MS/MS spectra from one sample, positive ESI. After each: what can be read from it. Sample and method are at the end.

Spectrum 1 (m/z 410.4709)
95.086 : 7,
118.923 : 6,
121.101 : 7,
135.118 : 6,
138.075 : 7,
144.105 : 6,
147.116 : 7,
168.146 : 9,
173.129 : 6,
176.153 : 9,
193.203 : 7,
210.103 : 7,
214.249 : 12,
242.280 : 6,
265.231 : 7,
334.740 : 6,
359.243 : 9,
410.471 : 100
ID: Best ion formula, uncertain: C28H60N+. This scan alone may not settle the call. tR 9.0 min.

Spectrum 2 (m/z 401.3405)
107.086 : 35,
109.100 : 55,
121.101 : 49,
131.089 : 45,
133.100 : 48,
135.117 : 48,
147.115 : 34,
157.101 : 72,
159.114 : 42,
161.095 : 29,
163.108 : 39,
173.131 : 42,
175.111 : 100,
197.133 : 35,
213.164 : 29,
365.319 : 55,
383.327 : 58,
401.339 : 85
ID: Assigned ions: 383.327 C27H43O+, 175.111 C12H15O+, 157.101 C12H13+, 109.100 C8H13+. Tentatively 7-Oxocholesterol, CC(C)CCCC(C)C1CCC2C3C(=O)C=C4CC(O)CCC4(C)C3CCC12C or a related isomer (C27H44O2, [M+H]+). tR 9.0 min.
Chance of each structure for C27H44O2 [M+H]+: 7-Oxocholesterol, CC(C)CCCC(C)C1CCC2C3C(=O)C=C4CC(O)CCC4(C)C3CCC12C: 0.18; CC1=C(C=CC2=CCCC3(C)C2CCC3C(C)CCCC(C)C)CC(O)CC1O: 0.13; CC(C)CCCC(C)C1CC(O)C2C3CC=C4CC(=O)CCC4(C)C3CCC12C: 0.09; CC(C)CCCC(C)C1CCC2C3C(O)CC4=CCC(=O)CC4(C)C3CCC12C: 0.06; none of these: 0.54

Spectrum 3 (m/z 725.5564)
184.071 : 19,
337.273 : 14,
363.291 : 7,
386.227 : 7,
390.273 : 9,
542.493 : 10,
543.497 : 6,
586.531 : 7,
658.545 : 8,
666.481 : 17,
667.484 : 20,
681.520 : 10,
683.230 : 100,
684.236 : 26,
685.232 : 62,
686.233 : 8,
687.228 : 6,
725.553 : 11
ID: Best ion formula, uncertain: C41H78N2O6P+. This scan alone may not settle the call. Some main peaks are unassigned, so the spectrum may be mixed. tR 9.0 min.

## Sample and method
Source: Homo sapiens
Acquired on: maXis
Study design: Sputum from cystic fibrosis patients was cultured at different pH values (5 to 8.5) to see how pH changes the sputum metabolome. Each patient sample is compared across the pH series, with uncultured sputum and a control series (Con) also included.
Sample: material: cystic fibrosis sputum; treatment: culture in medium at set pH; dose: pH 6.5; clinical group: cystic fibrosis
Data set: WinCF pH Experiment Dec 2015
Tags: Cystic Fibrosis
Accession: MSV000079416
